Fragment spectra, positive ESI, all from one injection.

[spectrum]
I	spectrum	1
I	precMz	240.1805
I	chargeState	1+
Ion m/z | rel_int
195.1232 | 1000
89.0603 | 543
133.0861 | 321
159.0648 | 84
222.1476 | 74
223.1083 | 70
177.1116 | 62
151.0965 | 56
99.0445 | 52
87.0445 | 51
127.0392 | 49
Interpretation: Ion C10H26NO5+, likely [M+NH4]+ of C10H22O5; structure open. Retention 1.7 min.
Peak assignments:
m/z 87.0445 C4H7O2+
m/z 89.0603 C4H9O2+
m/z 99.0445 C5H7O2+
m/z 151.0965 C6H15O4+ loss of C4H11NO
m/z 195.1232 C8H19O5+ loss of C2H7N

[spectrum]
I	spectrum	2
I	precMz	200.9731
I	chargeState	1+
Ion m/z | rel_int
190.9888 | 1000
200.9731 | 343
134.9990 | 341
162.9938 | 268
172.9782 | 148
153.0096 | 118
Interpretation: Reads as calcium adduct ion (CaC8H3NO3+). Retention 0.5 min.

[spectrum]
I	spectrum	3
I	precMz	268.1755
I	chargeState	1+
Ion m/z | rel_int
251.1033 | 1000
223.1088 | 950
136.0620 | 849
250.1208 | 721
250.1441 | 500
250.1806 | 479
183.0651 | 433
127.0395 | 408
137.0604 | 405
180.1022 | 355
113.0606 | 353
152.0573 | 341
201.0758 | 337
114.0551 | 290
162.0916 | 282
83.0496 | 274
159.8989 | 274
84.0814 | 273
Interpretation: Tentative composition C11H26NO6+. This spectrum alone may not be enough to confirm it. Retention 0.9 min.

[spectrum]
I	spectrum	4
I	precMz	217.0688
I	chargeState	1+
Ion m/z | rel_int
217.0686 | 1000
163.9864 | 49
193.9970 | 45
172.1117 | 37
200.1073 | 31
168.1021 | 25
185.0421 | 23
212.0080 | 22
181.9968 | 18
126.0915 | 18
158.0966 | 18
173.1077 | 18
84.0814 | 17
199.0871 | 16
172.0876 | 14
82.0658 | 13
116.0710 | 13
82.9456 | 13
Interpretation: Likely inorganic or metal-containing ion. A better scan would help confirm this. Retention 0.6 min.

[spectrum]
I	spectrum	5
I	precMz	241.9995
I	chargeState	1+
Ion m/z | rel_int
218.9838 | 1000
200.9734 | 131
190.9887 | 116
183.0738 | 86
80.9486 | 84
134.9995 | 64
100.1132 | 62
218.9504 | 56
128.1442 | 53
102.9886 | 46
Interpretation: Likely inorganic or metal-containing ion. Retention 0.6 min.

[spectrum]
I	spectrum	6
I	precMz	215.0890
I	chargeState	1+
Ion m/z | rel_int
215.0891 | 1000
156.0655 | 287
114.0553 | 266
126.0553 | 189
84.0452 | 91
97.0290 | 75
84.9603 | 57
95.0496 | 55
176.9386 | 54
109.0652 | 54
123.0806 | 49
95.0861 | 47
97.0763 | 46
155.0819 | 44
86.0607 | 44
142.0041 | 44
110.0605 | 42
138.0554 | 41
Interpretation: Tentative composition C8H16NaO5+. A better scan would help confirm this. Retention 1.0 min.

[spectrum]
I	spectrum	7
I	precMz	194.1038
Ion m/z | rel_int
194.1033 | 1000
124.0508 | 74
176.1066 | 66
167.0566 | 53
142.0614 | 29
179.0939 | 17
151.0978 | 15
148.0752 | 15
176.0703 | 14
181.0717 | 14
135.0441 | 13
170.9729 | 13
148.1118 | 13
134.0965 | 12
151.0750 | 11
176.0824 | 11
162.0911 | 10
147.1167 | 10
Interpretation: Composition C8H12N5O+; not identified further. A better scan would help confirm this. Retention 1.1 min.

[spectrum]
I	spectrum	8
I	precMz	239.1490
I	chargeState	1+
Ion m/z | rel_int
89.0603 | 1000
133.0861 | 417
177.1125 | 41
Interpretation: [M+H]+ of C10H22O6, probably pentaethylene glycol, OCCOCCOCCOCCOCCO. Retention 0.7 min.
Structure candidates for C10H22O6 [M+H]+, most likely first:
pentaethylene glycol, OCCOCCOCCOCCOCCO 0.84
other 0.16
Peak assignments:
m/z 89.0603 C4H9O2+ (*CCOCCO)
m/z 177.1125 C8H17O4+ (*CCOCCOCCOCCO)

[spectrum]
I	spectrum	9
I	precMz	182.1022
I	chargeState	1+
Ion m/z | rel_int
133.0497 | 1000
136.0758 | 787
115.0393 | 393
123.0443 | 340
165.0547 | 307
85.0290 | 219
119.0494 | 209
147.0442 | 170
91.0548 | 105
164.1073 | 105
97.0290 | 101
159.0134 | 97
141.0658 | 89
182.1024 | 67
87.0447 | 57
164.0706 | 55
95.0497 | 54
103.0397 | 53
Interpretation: Ion C6H16NO5+, likely [M+NH4]+ of C6H12O5; structure open. Retention 0.9 min.

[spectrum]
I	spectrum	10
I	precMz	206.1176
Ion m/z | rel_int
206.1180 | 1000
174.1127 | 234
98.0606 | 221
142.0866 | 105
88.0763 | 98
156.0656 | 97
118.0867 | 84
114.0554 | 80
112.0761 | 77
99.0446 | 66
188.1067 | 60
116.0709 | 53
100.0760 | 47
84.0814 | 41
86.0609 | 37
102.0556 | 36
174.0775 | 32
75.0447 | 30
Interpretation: Tentative composition C12H16NO2+. Retention 1.0 min.
Peak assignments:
m/z 75.0447 C3H7O2+
m/z 84.0814 C5H10N+
m/z 86.0609 C4H8NO+
m/z 88.0763 C4H10NO+
m/z 98.0606 C5H8NO+
m/z 99.0446 C5H7O2+
m/z 100.0760 C5H10NO+
m/z 102.0556 C4H8NO2+
m/z 112.0761 C6H10NO+ loss of C6H6O
m/z 114.0554 C5H8NO2+ loss of C7H8
m/z 116.0709 C5H10NO2+ loss of C7H6
m/z 118.0867 C5H12NO2+ loss of C7H4
m/z 142.0866 C7H12NO2+ loss of C5H4
m/z 188.1067 C12H14NO+ loss of H2O
m/z 206.1180 precursor

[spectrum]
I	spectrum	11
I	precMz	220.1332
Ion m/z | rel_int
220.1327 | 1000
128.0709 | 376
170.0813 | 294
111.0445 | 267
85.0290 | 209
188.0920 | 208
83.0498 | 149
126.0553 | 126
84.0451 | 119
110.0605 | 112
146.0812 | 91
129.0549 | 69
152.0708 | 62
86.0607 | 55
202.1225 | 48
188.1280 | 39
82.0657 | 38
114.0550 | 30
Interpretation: Ion C13H18NO2+, likely [M+H]+ of C13H17NO2; structure open. Retention 1.0 min.
Peak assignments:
m/z 82.0657 C5H8N+
m/z 83.0498 C5H7O+
m/z 84.0451 C4H6NO+
m/z 85.0290 C4H5O2+
m/z 86.0607 C4H8NO+
m/z 110.0605 C6H8NO+
m/z 111.0445 C6H7O2+
m/z 114.0550 C5H8NO2+
m/z 126.0553 C6H8NO2+ loss of C7H10
m/z 128.0709 C6H10NO2+ loss of C7H8
m/z 152.0708 C8H10NO2+ loss of C5H8
m/z 202.1225 C13H16NO+ loss of H2O
m/z 220.1327 precursor

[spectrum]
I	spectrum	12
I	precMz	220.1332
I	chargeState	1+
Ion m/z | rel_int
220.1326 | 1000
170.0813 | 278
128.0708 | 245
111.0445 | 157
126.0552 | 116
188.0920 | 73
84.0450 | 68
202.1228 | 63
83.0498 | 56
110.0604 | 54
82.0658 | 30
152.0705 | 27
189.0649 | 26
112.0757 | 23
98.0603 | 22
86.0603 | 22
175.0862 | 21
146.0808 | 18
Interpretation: Ion C13H18NO2+, likely [M+H]+ of C13H17NO2; structure open. Retention 1.5 min.
Peak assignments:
m/z 82.0658 C5H8N+
m/z 83.0498 C5H7O+
m/z 84.0450 C4H6NO+
m/z 86.0603 C4H8NO+
m/z 98.0603 C5H8NO+
m/z 110.0604 C6H8NO+
m/z 111.0445 C6H7O2+
m/z 112.0757 C6H10NO+
m/z 126.0552 C6H8NO2+ loss of C7H10
m/z 128.0708 C6H10NO2+ loss of C7H8
m/z 152.0705 C8H10NO2+ loss of C5H8
m/z 202.1228 C13H16NO+ loss of H2O
m/z 220.1326 precursor

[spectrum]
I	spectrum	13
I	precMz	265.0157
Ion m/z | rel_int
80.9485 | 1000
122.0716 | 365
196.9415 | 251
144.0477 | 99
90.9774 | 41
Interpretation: Likely inorganic or metal-containing ion. Retention 0.6 min.

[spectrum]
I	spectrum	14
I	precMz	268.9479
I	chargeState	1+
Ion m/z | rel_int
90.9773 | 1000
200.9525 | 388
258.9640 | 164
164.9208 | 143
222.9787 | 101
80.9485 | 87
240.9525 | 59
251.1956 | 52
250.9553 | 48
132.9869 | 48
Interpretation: Likely inorganic or metal-containing ion. Retention 0.6 min.

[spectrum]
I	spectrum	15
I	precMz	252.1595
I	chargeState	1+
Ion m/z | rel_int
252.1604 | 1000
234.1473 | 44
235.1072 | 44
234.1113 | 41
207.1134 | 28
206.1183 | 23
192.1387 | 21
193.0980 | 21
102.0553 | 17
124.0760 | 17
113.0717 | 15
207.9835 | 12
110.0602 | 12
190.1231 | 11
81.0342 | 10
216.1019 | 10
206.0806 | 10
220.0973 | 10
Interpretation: Tentative composition C14H22NO3+. Retention 1.2 min.

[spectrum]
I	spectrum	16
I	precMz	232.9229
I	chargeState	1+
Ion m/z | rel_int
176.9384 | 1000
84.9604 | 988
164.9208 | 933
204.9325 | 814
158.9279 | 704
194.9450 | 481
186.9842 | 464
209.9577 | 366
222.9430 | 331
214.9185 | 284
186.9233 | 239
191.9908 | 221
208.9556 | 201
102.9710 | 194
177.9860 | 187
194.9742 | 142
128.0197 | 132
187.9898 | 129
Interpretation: Likely inorganic or metal-containing ion. Retention 0.6 min.

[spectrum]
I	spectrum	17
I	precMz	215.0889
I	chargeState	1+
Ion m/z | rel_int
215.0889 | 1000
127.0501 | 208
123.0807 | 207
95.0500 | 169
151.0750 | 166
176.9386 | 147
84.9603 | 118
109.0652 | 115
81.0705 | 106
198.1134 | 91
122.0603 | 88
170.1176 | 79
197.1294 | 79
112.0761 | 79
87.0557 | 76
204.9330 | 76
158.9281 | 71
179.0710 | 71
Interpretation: Tentative composition C8H16NaO5+. A better scan would help confirm this. Retention 1.5 min.

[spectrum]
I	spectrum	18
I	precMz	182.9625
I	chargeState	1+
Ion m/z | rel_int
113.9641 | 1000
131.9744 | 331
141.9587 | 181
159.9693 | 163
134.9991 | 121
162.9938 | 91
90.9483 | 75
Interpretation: Likely inorganic or metal-containing ion. Retention 0.5 min.

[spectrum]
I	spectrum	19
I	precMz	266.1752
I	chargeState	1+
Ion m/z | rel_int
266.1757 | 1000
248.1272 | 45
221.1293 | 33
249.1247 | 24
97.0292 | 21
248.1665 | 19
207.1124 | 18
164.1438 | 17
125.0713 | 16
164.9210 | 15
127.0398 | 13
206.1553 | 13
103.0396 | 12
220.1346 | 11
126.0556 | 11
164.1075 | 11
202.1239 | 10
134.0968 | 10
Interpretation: Composition C15H24NO3+; not identified further. Retention 0.7 min.

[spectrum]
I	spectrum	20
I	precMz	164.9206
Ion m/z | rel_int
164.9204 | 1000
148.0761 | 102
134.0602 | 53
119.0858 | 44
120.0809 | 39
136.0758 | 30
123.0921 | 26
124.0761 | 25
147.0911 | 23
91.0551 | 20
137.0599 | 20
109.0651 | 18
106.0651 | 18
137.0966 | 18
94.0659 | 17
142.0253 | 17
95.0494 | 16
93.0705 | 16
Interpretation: No formula scored well. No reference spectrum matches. Retention 0.7 min.

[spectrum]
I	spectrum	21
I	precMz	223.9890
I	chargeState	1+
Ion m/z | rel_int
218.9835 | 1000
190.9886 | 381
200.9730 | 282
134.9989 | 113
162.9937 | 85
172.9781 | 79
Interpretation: Likely metal adduct ion. Retention 0.5 min.

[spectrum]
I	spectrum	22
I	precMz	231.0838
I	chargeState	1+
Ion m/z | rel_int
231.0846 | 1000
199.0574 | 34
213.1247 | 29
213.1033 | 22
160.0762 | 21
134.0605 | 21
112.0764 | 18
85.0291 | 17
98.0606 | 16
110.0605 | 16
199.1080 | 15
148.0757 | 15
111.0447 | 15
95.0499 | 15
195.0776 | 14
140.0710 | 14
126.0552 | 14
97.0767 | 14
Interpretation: Tentative composition C8H16NaO6+. A better scan would help confirm this. Retention 0.8 min.

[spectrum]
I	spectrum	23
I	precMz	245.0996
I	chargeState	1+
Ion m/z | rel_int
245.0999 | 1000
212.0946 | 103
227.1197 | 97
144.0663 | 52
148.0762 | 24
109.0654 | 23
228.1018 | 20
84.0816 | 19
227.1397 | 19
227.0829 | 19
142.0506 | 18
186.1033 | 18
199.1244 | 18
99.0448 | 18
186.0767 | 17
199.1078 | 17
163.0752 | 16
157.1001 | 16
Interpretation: Fragments with one fitting formula: 109.0654 C7H9O+. No formula scored well. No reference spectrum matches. Retention 0.9 min.

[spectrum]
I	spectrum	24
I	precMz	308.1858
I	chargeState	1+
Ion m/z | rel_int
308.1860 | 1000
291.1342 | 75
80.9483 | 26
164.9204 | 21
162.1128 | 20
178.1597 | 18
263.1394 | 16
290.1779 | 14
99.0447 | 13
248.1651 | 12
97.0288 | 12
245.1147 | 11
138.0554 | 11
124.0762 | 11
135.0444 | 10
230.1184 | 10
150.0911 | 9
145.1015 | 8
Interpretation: Tentative composition C17H26NO4+. A better scan would help confirm this. Retention 0.7 min.

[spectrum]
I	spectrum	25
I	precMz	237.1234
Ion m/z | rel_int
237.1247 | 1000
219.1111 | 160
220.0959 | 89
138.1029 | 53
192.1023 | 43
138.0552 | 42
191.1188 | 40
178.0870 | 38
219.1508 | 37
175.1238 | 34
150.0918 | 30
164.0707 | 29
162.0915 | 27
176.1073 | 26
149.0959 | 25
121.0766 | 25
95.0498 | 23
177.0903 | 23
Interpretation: Composition C12H17N2O3+; not identified further. Retention 1.8 min.
Peak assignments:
m/z 95.0498 C6H7O+
m/z 121.0766 C7H9N2+
m/z 138.0552 C7H8NO2+ loss of C5H9NO
m/z 149.0959 C10H13O+ loss of C2H4N2O2
m/z 150.0918 C9H12NO+ loss of C3H5NO2
m/z 162.0915 C10H12NO+ loss of C2H5NO2
m/z 164.0707 C9H10NO2+ loss of C3H7NO
m/z 175.1238 C11H15N2+ loss of CH2O3
m/z 176.1073 C11H14NO+ loss of CH3NO2
m/z 178.0870 C10H12NO2+ loss of C2H5NO
m/z 191.1188 C11H15N2O+ loss of CH2O2
m/z 192.1023 C11H14NO2+ loss of CH3NO
m/z 237.1247 precursor

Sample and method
Source given for the study: environmental samples
Instrument: Q Exactive
Study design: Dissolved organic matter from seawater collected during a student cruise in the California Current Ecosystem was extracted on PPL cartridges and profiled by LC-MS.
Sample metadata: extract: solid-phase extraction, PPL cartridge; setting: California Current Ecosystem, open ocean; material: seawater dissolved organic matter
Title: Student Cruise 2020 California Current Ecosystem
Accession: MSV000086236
